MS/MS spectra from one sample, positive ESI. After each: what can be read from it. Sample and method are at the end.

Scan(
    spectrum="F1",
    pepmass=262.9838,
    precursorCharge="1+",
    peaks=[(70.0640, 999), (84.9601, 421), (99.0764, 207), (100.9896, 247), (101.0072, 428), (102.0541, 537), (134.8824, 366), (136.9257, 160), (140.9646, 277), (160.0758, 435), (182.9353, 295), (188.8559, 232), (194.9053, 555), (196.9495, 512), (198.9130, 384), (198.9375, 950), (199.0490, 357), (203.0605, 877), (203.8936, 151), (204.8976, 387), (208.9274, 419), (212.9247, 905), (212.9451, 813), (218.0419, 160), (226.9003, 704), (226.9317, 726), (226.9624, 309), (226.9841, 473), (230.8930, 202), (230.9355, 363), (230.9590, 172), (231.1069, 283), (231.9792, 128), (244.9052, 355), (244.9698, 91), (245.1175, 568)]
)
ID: Reads as inorganic or metal-containing ion. Retention 351 s.

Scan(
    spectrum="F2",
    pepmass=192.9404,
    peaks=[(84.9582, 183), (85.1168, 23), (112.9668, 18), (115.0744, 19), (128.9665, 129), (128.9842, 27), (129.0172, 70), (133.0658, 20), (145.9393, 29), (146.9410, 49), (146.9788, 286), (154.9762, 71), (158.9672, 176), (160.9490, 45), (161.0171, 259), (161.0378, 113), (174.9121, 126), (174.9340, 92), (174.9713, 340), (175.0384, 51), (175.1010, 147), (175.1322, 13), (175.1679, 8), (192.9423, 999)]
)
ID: Reads as inorganic or metal-containing ion. Retention 360 s.

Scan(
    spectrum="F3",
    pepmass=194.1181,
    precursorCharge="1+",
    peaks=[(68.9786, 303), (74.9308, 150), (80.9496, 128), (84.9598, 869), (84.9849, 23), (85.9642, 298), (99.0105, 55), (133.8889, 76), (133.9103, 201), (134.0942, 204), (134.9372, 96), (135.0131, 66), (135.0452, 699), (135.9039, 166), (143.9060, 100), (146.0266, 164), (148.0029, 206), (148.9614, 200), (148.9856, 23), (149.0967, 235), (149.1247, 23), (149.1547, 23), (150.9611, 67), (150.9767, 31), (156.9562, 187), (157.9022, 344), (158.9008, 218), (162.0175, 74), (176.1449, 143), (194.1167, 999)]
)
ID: Tentative composition C11H16NO2+. Much of the strong signal is not assigned to this ion. Retention 363 s.

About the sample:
Source: Mus musculus
MS platform: 6545 Q-TOF LC/MS
Run details: material: bronchoalveolar lavage fluid; health: healthy; extract: chloroform-methanol-water (1:3:1); latitude and longitude as deposited: 40.00 N, 83.02 W; treatment: no ARDS, untreated
Title: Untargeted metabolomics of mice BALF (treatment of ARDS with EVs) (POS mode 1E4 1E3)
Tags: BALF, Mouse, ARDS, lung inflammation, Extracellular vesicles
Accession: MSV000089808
